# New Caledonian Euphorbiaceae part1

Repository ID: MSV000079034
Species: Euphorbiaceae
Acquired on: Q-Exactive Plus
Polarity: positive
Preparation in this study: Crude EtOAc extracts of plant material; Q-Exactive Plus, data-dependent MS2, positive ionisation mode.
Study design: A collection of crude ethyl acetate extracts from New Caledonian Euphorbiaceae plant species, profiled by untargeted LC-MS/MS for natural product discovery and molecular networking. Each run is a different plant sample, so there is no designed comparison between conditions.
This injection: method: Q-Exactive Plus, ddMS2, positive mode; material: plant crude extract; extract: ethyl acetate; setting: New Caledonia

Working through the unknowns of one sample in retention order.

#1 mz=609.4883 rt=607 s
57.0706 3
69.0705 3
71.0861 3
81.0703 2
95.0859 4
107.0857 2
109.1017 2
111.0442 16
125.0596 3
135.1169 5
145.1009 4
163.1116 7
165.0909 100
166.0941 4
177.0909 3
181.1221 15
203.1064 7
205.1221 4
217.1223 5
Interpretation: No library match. Formula: undetermined. Low-mass fragments fit 163.1116 C11H15O+, 111.0442 C6H7O2+.

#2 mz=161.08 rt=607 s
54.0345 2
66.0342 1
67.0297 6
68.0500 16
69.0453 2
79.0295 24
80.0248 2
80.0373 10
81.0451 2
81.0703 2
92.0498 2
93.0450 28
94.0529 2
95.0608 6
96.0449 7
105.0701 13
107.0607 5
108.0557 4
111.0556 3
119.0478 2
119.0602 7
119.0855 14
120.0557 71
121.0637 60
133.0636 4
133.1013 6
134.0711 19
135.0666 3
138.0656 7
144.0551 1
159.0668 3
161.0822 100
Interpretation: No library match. Formula: undetermined. Low-mass fragments fit 134.0711 C7H8N3+, 108.0557 C5H6N3+, 107.0607 C6H7N2+, 96.0449 C5H6NO+, 95.0608 C5H7N2+, 93.0450 C5H5N2+, 79.0295 C4H3N2+, 68.0500 C4H6N+, 67.0297 C3H3N2+.

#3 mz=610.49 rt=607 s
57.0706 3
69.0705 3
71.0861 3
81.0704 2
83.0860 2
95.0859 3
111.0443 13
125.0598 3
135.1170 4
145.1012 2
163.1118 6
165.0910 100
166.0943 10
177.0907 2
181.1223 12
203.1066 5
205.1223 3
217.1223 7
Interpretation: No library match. Formula: undetermined. Low-mass fragments fit 163.1118 C11H15O+, 111.0443 C6H7O2+.

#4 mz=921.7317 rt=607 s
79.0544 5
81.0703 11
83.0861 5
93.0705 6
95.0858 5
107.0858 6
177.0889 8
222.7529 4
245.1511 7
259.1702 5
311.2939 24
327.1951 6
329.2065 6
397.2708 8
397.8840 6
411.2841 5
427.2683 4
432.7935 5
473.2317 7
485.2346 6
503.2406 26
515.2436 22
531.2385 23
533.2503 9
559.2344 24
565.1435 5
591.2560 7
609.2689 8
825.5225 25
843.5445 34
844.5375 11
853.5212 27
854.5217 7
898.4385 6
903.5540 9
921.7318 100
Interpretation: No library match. Formula: undetermined. Low-mass fragments fit 107.0858 C8H11+, 95.0858 C7H11+, 93.0705 C7H9+, 83.0861 C6H11+, 81.0703 C6H9+, 79.0544 C6H7+.

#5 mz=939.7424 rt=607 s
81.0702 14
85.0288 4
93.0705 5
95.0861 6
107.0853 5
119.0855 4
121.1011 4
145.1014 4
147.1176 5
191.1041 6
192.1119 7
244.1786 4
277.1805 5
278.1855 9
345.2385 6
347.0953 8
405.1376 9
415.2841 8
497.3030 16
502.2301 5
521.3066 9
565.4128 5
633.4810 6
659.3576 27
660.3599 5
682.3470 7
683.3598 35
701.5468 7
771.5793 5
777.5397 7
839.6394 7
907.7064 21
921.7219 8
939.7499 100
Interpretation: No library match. Formula: undetermined. Low-mass fragments fit 145.1014 C11H13+, 119.0855 C9H11+, 107.0853 C8H11+, 95.0861 C7H11+, 93.0705 C7H9+, 85.0288 C4H5O2+, 81.0702 C6H9+.

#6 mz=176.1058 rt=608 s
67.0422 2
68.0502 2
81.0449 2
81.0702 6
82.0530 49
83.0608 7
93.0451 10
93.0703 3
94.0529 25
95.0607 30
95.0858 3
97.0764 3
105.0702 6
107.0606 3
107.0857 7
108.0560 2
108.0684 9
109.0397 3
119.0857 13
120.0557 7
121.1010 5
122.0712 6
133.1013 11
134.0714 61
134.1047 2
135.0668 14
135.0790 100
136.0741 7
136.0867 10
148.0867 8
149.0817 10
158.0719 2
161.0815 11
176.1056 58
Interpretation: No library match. Formula: undetermined. Low-mass fragments fit 148.0867 C8H10N3+, 136.0867 C7H10N3+, 135.0668 C6H7N4+, 134.0714 C7H8N3+, 122.0712 C6H8N3+, 120.0557 C6H6N3+, 119.0857 C9H11+, 107.0857 C8H11+, 105.0702 C8H9+, 81.0702 C6H9+.

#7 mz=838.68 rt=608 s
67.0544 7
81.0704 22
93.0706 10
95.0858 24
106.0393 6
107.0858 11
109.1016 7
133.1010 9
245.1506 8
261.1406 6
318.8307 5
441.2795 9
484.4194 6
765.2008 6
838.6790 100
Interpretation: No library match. Formula: undetermined. Low-mass fragments fit 109.1016 C8H13+, 107.0858 C8H11+, 95.0858 C7H11+, 81.0704 C6H9+, 67.0544 C5H7+.

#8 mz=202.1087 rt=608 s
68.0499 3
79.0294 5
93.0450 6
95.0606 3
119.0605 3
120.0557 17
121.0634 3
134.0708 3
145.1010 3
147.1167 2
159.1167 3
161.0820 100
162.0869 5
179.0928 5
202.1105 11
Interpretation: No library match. Formula: undetermined. Low-mass fragments fit 161.0820 C8H9N4+, 120.0557 C6H6N3+, 93.0450 C5H5N2+, 79.0294 C4H3N2+.

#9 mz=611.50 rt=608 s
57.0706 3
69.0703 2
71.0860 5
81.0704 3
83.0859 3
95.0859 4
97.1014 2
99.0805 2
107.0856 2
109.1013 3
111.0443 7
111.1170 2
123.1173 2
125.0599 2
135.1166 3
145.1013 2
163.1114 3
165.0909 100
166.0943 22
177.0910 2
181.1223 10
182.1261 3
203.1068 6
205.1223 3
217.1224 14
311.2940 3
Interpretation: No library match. Formula: undetermined. Low-mass fragments fit 111.0443 C6H7O2+.

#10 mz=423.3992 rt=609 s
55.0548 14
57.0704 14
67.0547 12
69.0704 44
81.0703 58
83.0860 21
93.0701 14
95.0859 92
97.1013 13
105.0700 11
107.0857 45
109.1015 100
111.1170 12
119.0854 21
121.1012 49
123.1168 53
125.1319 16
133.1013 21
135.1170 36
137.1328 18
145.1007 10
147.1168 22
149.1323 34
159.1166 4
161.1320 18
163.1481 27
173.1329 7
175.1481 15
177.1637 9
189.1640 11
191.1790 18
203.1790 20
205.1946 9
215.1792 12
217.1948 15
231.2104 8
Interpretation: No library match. Formula: undetermined. Low-mass fragments fit 173.1329 C13H17+, 163.1481 C12H19+, 149.1323 C11H17+, 147.1168 C11H15+, 137.1328 C10H17+, 123.1168 C9H15+, 119.0854 C9H11+, 111.1170 C8H15+, 109.1015 C8H13+, 107.0857 C8H11+, 105.0700 C8H9+, 97.1013 C7H13+, 95.0859 C7H11+, 93.0701 C7H9+, 83.0860 C6H11+, 81.0703 C6H9+, 69.0704 C5H9+, 67.0547 C5H7+, 57.0704 C4H9+, 55.0548 C4H7+.

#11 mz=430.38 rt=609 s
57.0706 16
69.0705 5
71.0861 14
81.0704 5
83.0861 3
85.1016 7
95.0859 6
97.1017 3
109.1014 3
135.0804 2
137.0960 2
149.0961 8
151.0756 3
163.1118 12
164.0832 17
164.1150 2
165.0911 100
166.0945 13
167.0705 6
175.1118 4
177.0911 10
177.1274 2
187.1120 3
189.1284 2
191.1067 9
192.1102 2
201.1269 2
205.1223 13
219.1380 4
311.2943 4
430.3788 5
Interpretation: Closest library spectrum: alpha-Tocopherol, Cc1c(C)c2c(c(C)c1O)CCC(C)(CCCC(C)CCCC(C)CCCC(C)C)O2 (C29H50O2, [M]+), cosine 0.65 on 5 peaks; too weak to name it. Formula: undetermined. Low-mass fragments fit 167.0705 C9H11O3+, 163.1118 C11H15O+, 149.0961 C10H13O+, 95.0859 C7H11+, 85.1016 C6H13+, 81.0704 C6H9+, 71.0861 C5H11+.

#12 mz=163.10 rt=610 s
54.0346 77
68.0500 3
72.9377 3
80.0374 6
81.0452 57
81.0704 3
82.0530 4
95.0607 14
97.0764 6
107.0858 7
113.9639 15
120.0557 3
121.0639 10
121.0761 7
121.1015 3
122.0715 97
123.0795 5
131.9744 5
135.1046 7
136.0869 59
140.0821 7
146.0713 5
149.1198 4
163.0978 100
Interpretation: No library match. Formula: undetermined. Low-mass fragments fit 122.0715 C6H8N3+, 107.0858 C8H11+, 95.0607 C5H7N2+, 81.0452 C4H5N2+.

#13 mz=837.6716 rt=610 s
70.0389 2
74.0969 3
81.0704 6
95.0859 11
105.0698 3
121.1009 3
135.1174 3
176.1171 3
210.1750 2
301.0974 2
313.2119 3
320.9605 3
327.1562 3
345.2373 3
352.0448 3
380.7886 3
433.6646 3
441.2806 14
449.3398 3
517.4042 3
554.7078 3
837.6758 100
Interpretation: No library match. Formula: undetermined. Low-mass fragments fit 105.0698 C8H9+, 95.0859 C7H11+, 81.0704 C6H9+, 74.0969 C4H12N+.

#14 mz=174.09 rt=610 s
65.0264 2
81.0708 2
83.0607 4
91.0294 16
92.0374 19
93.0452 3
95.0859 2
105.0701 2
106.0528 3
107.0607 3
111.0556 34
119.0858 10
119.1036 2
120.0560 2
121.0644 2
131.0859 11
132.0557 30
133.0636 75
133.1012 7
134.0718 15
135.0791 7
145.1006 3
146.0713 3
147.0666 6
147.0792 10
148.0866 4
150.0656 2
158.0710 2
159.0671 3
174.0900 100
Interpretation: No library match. Formula: undetermined. Low-mass fragments fit 147.0666 C7H7N4+, 134.0718 C7H8N3+, 132.0557 C7H6N3+, 131.0859 C10H11+, 119.0858 C9H11+.

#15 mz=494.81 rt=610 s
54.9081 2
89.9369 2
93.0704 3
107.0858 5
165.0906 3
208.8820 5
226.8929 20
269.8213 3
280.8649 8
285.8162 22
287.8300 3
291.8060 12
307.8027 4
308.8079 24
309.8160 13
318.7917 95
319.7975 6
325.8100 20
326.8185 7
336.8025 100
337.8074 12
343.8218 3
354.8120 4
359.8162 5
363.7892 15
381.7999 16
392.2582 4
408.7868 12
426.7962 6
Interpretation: Reads as inorganic or metal-containing ion. (p = 0.80)
